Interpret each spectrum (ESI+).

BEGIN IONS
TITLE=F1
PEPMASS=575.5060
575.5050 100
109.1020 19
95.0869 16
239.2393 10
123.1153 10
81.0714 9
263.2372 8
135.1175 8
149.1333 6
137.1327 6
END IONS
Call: Ion C37H67O4+, likely [M+H-H2O]+ of C37H68O5; structure open. Likely class: Glycerolipids. This scan alone may not settle the call. Eluted at 652 s.
Peaks: 263.2372 C18H31O+ | 149.1333 C11H17+ | 137.1327 C10H17+ | 135.1175 C10H15+ | 109.1020 C8H13+

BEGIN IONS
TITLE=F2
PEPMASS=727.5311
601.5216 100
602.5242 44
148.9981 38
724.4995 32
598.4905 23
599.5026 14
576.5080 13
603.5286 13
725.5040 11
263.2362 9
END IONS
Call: Ion C41H76O8P+, likely [M+H]+ of C41H75O8P; structure open. Eluted at 639 s.

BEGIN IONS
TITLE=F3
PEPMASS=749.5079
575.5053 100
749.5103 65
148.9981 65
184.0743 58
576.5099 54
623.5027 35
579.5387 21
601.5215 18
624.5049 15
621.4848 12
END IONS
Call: Candidate ion formulas, none certain: C38H74N2O10P+ (84% of fragment height). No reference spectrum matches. Eluted at 624 s.

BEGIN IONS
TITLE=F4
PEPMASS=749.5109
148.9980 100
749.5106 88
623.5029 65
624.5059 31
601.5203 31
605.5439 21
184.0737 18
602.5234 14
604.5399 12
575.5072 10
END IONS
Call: Ion C41H75NaO8P+, likely [M+Na]+ of C41H75O8P; structure open. Eluted at 673 s.
Ranked candidates for C41H75O8P [M+Na]+: CCCCCC=CCC=CCCCCCCCC(=O)OC(COC(=O)CCCCCCCC=CCCCCCCCC)COP(=O)(O)OCC 0.30 | CCCCCC=CCC=CCC=CCCCCCCC(=O)OC(COC(=O)CCCCCCCCCCCCCCC)COP(=O)(O)OCC 0.09 | something else 0.61
Peaks: 749.5106 C41H75NaO8P+ precursor | 601.5203 C39H69O4+ | 184.0737 C9H12O4+• | 148.9980 C2H7NaO4P+

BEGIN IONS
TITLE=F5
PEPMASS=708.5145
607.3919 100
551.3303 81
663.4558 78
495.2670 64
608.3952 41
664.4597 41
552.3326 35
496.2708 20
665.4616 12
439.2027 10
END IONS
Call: Precursor loses C2H7N to 663.4558. Candidate ion formulas, none certain: C51H66NO+ (54% of fragment height). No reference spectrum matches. Eluted at 710 s.

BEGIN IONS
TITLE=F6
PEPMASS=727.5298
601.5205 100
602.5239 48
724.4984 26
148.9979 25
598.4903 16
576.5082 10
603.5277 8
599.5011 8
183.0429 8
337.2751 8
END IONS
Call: [M+H]+ of C41H75O8P; a weak lead is CCCCCC=CCC=CCCCCCCCC(=O)OC(COC(=O)CCCCCCCC=CCCCCCCCC)COP(=O)(O)OCC or something close to it. Eluted at 644 s.
Ranked candidates for C41H75O8P [M+H]+: CCCCCC=CCC=CCCCCCCCC(=O)OC(COC(=O)CCCCCCCC=CCCCCCCCC)COP(=O)(O)OCC 0.60 | CCCCCC=CCC=CCCCCCCCCCC(=O)OC(COC(=O)CCCCCCCC=CCCCCCC)COP(=O)(O)OCC 0.04 | something else 0.36
Peaks: 601.5205 C39H69O4+ | 337.2751 C21H37O3+

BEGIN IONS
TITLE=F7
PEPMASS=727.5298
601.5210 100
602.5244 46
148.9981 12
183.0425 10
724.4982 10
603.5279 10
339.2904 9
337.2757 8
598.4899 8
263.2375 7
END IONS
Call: [M+H]+ of C41H75O8P; a weak lead is CCCCCC=CCC=CCCCCCCCC(=O)OC(COC(=O)CCCCCCCC=CCCCCCCCC)COP(=O)(O)OCC or something close to it. Eluted at 655 s.
Ranked candidates for C41H75O8P [M+H]+: CCCCCC=CCC=CCCCCCCCC(=O)OC(COC(=O)CCCCCCCC=CCCCCCCCC)COP(=O)(O)OCC 0.60 | CCCCCC=CCC=CCCCCCCCCCC(=O)OC(COC(=O)CCCCCCCC=CCCCCCC)COP(=O)(O)OCC 0.04 | something else 0.36
Peaks: 601.5210 C39H69O4+ | 339.2904 C21H39O3+ | 263.2375 C18H31O+ | 183.0425 C5H12O5P+

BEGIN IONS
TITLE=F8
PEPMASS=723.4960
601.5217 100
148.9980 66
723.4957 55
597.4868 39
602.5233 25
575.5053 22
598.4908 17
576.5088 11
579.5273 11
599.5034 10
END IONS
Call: Best ion formula, uncertain: C39H73NaO8P+. Likely class: Glycerophospholipids. Eluted at 652 s.
Peaks: 723.4957 C39H73NaO8P+ precursor | 599.5034 C37H68NaO4+ | 575.5053 C37H67O4+ | 148.9980 C2H7NaO4P+

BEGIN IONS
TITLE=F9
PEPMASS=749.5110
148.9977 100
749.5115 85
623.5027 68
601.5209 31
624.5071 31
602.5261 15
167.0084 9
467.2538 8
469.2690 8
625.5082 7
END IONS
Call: Ion C41H75NaO8P+, likely [M+Na]+ of C41H75O8P; structure open. Eluted at 708 s.
Ranked candidates for C41H75O8P [M+Na]+: CCCCCC=CCC=CCCCCCCCC(=O)OC(COC(=O)CCCCCCCC=CCCCCCCCC)COP(=O)(O)OCC 0.30 | CCCCCC=CCC=CCC=CCCCCCCC(=O)OC(COC(=O)CCCCCCCCCCCCCCC)COP(=O)(O)OCC 0.09 | something else 0.61
Peaks: 749.5115 C41H75NaO8P+ precursor | 601.5209 C39H69O4+ | 469.2690 C23H43NaO6P+ | 467.2538 C23H41NaO6P+ | 167.0084 C2H9NaO5P+ | 148.9977 C2H7NaO4P+

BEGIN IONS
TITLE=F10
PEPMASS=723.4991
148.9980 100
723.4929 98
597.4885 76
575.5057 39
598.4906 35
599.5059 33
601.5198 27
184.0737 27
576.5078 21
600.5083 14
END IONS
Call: Best ion formula, uncertain: C41H72O8P+. Another ion of the same compound would help confirm this. Eluted at 604 s.
Peaks: 723.4929 C41H72O8P+ precursor | 601.5198 C39H69O4+ | 599.5059 C39H67O4+ | 575.5057 C37H67O4+ | 184.0737 C9H12O4+•

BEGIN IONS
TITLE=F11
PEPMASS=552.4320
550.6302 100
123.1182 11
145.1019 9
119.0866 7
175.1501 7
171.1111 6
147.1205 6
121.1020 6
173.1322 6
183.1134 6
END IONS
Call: Small ions: 173.1322 C13H17+, 145.1019 C11H13+, 121.1020 C9H13+. Formula: undetermined. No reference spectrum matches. Eluted at 682 s.

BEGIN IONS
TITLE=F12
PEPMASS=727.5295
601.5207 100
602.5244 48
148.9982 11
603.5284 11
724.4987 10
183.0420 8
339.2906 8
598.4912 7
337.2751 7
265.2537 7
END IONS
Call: [M+H]+ of C41H75O8P; a weak lead is CCCCCC=CCC=CCCCCCCCC(=O)OC(COC(=O)CCCCCCCC=CCCCCCCCC)COP(=O)(O)OCC or something close to it. Eluted at 657 s.
Ranked candidates for C41H75O8P [M+H]+: CCCCCC=CCC=CCCCCCCCC(=O)OC(COC(=O)CCCCCCCC=CCCCCCCCC)COP(=O)(O)OCC 0.61 | CCCCCC=CCC=CCCCCCCCCCC(=O)OC(COC(=O)CCCCCCCC=CCCCCCC)COP(=O)(O)OCC 0.04 | something else 0.35
Peaks: 601.5207 C39H69O4+ | 339.2906 C21H39O3+ | 337.2751 C21H37O3+ | 265.2537 C18H33O+ | 183.0420 C5H12O5P+

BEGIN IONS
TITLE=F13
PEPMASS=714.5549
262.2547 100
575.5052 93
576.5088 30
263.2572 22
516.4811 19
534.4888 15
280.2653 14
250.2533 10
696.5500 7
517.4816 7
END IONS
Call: The ion is C40H76NO9+. Eluted at 602 s.

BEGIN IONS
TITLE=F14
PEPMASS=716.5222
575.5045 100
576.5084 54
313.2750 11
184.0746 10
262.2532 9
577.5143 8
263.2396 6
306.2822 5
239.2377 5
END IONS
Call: The ion is C39H75NO8P+. Likely class: Glycerophospholipids. This scan alone may not settle the call. Eluted at 605 s.
Peaks: 575.5045 C37H67O4+ | 313.2750 C19H37O3+ | 262.2532 C18H32N+ | 239.2377 C16H31O+

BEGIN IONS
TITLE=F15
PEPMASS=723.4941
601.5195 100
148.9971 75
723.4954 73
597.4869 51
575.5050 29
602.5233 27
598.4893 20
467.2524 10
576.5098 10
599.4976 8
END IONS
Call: Ion C39H73NaO8P+, likely [M+Na]+ of C39H73O8P; structure open. Likely class: Glycerophospholipids. Eluted at 716 s.
Ranked candidates for C39H73O8P [M+Na]+: 1-palmitoyl-2-linoleoyl-glycero-3-phosphoethanol, CCCCCC=CCC=CCCCCCCCC(=O)OC(COC(=O)CCCCCCCCCCCCCCC)COP(=O)(O)OCC 0.30 | CCCCCC=CCC=CCCCCCCCC(=O)OCC(COP(=O)(O)OCC)OC(=O)CCCCCCCCCCCCCCC 0.10 | CCCCCCC=CCC=CCCCCCCCC(=O)OC(COC(=O)CCCCCCCCCCCCCC)COP(=O)(O)OCC 0.06 | CCCCCC=CCC=CCCCCCCCC(=O)OC(COC(=O)C(C)CCCCCCCCCCCCC)COP(=O)(O)OCC 0.05 | CCCCCC=CCC=CCCCCCCCCCC(=O)OC(COC(=O)CCCCCCCCCCCCC)COP(=O)(O)OCC 0.03 | something else 0.46
Peaks: 723.4954 C39H73NaO8P+ precursor | 601.5195 C37H70NaO4+ | 575.5050 C37H67O4+ | 467.2524 C23H41NaO6P+ | 148.9971 C2H7NaO4P+

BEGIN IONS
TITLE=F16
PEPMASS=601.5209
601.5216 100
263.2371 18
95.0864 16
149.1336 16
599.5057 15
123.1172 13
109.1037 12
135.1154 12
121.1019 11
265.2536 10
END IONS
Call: Ion C39H69O4+, likely [M+H-H2O]+ of C39H70O5; structure open. Eluted at 646 s.

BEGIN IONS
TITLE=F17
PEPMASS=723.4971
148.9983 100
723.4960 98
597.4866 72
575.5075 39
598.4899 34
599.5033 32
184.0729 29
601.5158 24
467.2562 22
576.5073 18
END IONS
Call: [M+Na]+ of C39H73O8P; a weak lead is CCCCCC=CCC=CCCCCCCCC(=O)OCC(COP(=O)(O)OCC)OC(=O)CCCCCCCCCCCCCCC or something close to it. Likely class: Glycerophospholipids. Eluted at 605 s.
Ranked candidates for C39H73O8P [M+Na]+: 1-palmitoyl-2-linoleoyl-glycero-3-phosphoethanol, CCCCCC=CCC=CCCCCCCCC(=O)OC(COC(=O)CCCCCCCCCCCCCCC)COP(=O)(O)OCC 0.30 | CCCCCC=CCC=CCCCCCCCC(=O)OCC(COP(=O)(O)OCC)OC(=O)CCCCCCCCCCCCCCC 0.20 | CCCCCC=CCC=CCCCCCCCC(=O)OC(COC(=O)C(C)CCCCCCCCCCCCC)COP(=O)(O)OCC 0.04 | something else 0.46
Peaks: 723.4960 C39H73NaO8P+ precursor | 601.5158 C37H70NaO4+ | 599.5033 C37H68NaO4+ | 184.0729 C9H12O4+• | 148.9983 C2H7NaO4P+

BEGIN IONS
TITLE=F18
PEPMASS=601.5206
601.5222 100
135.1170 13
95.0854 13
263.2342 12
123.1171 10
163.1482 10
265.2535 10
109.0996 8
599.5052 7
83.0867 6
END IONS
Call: Ion C39H69O4+, likely [M+H-H2O]+ of C39H70O5; structure open. This scan alone may not settle the call. Eluted at 644 s.
Peaks: 601.5222 C39H69O4+ precursor | 265.2535 C18H33O+ | 163.1482 C12H19+ | 135.1170 C10H15+ | 123.1171 C9H15+ | 95.0854 C7H11+

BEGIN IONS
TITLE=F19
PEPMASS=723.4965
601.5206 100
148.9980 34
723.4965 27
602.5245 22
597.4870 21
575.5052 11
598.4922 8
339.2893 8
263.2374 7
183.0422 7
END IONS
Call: Best ion formula, uncertain: C39H73NaO8P+. Eluted at 685 s.

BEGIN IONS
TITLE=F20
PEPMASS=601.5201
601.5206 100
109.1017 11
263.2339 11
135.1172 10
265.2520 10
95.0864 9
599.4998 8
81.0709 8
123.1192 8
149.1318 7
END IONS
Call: Ion C39H69O4+, likely [M+H-H2O]+ of C39H70O5; structure open. This scan alone may not settle the call. Eluted at 675 s.
Peaks: 601.5206 C39H69O4+ precursor | 265.2520 C18H33O+ | 149.1318 C11H17+ | 135.1172 C10H15+ | 109.1017 C8H13+ | 95.0864 C7H11+ | 81.0709 C6H9+

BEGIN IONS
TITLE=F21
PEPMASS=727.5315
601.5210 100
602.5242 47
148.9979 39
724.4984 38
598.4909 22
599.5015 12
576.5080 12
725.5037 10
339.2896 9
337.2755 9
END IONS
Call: [M+H]+ of C41H75O8P; a weak lead is CCCCCC=CCC=CCCCCCCCC(=O)OC(COC(=O)CCCCCCCC=CCCCCCCCC)COP(=O)(O)OCC or something close to it. Eluted at 637 s.

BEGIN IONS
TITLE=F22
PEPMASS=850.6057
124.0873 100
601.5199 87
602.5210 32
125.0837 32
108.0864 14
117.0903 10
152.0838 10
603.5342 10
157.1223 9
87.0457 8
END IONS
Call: Small ions: 157.1223 C9H17O2+, 124.0873 C6H10N3+. Formula: undetermined. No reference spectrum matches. Eluted at 659 s.

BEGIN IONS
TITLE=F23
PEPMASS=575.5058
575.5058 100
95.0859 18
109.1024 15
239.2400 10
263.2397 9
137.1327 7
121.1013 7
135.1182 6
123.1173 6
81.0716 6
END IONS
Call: Best ion formula, uncertain: C37H67O4+. This scan alone may not settle the call. Eluted at 619 s.

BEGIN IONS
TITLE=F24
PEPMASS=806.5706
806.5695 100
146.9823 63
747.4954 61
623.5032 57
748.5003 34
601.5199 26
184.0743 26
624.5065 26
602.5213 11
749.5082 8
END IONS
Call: Best ion formula, uncertain: C44H82NNaO8P+. Likely class: Glycerophospholipids. Eluted at 615 s.
Peaks: 806.5695 C44H82NNaO8P+ precursor | 749.5082 C41H75NaO8P+ (loss of C3H7N) | 748.5003 C41H74NaO8P+• | 747.4954 C41H73NaO8P+ (loss of C3H9N) | 601.5199 C39H69O4+ | 146.9823 C2H5NaO4P+

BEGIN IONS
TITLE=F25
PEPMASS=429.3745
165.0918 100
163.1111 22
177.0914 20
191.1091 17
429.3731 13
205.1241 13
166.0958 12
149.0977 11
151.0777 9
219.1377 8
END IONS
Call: Best ion formula, uncertain: C29H49O2+. Likely class: Prenol lipids. This scan alone may not settle the call. Eluted at 642 s.
Ranked candidates for C29H48O2 [M+H]+: C=C(C)CCCC(C)CCCC(C)CCCC1(C)CCc2c(C)c(O)c(C)c(C)c2O1 0.30 | C=C(C)C(CCC(C)CCCC(C)C)CCC1(C)CCc2c(C)c(O)c(C)c(C)c2O1 0.03 | something else 0.67
Peaks: 429.3731 C29H49O2+ precursor | 219.1377 C14H19O2+ | 177.0914 C11H13O2+ | 165.0918 C10H13O2+ | 163.1111 C11H15O+

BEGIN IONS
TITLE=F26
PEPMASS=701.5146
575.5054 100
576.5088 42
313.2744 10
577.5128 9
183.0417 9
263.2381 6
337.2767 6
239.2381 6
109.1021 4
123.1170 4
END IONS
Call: [M+H]+ of C39H73O8P; a weak lead is 1-palmitoyl-2-linoleoyl-glycero-3-phosphoethanol, CCCCCC=CCC=CCCCCCCCC(=O)OC(COC(=O)CCCCCCCCCCCCCCC)COP(=O)(O)OCC or something close to it. Likely class: Glycerophospholipids. Eluted at 681 s.
Ranked candidates for C39H73O8P [M+H]+: 1-palmitoyl-2-linoleoyl-glycero-3-phosphoethanol, CCCCCC=CCC=CCCCCCCCC(=O)OC(COC(=O)CCCCCCCCCCCCCCC)COP(=O)(O)OCC 0.56 | CCCCCC=CCC=CCCCCCCCC(=O)OCC(COP(=O)(O)OCC)OC(=O)CCCCCCCCCCCCCCC 0.13 | CCCCCC=CCC=CCCCCCCCC(=O)OC(COC(=O)C(C)CCCCCCCCCCCCC)COP(=O)(O)OCC 0.03 | something else 0.28
Peaks: 575.5054 C37H67O4+ | 313.2744 C19H37O3+ | 263.2381 C18H31O+ | 239.2381 C16H31O+ | 183.0417 C5H12O5P+ | 123.1170 C9H15+ | 109.1021 C8H13+

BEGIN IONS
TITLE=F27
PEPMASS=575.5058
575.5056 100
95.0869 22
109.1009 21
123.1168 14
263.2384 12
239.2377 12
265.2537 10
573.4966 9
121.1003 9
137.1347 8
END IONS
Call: Best ion formula, uncertain: C37H67O4+. Eluted at 603 s.
Peaks: 575.5056 C37H67O4+ precursor | 265.2537 C18H33O+ | 239.2377 C16H31O+ | 123.1168 C9H15+ | 109.1009 C8H13+

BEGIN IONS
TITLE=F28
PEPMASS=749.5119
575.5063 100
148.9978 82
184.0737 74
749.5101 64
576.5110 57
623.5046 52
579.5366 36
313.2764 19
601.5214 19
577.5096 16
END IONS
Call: Formula: undetermined. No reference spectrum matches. Eluted at 623 s.

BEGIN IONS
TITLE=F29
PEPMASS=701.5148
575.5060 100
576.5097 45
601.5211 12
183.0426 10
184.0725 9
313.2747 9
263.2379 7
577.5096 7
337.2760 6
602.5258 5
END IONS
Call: [M+H]+ of C39H73O8P; a weak lead is 1-palmitoyl-2-linoleoyl-glycero-3-phosphoethanol, CCCCCC=CCC=CCCCCCCCC(=O)OC(COC(=O)CCCCCCCCCCCCCCC)COP(=O)(O)OCC or something close to it. Likely class: Glycerophospholipids. Eluted at 599 s.
Ranked candidates for C39H73O8P [M+H]+: 1-palmitoyl-2-linoleoyl-glycero-3-phosphoethanol, CCCCCC=CCC=CCCCCCCCC(=O)OC(COC(=O)CCCCCCCCCCCCCCC)COP(=O)(O)OCC 0.55 | CCCCCC=CCC=CCCCCCCCC(=O)OCC(COP(=O)(O)OCC)OC(=O)CCCCCCCCCCCCCCC 0.13 | CCCCCC=CCC=CCCCCCCCC(=O)OC(COC(=O)C(C)CCCCCCCCCCCCC)COP(=O)(O)OCC 0.03 | something else 0.29
Peaks: 601.5211 C39H69O4+ (loss of H5O4P) | 575.5060 C37H67O4+ | 313.2747 C19H37O3+ | 263.2379 C18H31O+ | 183.0426 C5H12O5P+

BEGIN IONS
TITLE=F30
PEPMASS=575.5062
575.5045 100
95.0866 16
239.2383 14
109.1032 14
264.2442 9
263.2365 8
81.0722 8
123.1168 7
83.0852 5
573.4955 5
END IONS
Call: Best ion formula, uncertain: C37H67O4+. The call may need more than this one scan. Eluted at 602 s.

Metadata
Source given for the study: food metagenome
Acquired on: maXis
Study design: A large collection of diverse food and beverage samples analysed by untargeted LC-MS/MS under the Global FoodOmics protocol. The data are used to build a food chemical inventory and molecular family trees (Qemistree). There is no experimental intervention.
Sample metadata: material: Garden nasturtium leaf; method: dilution 1x
Project: GFOP - subsets - Qemistree
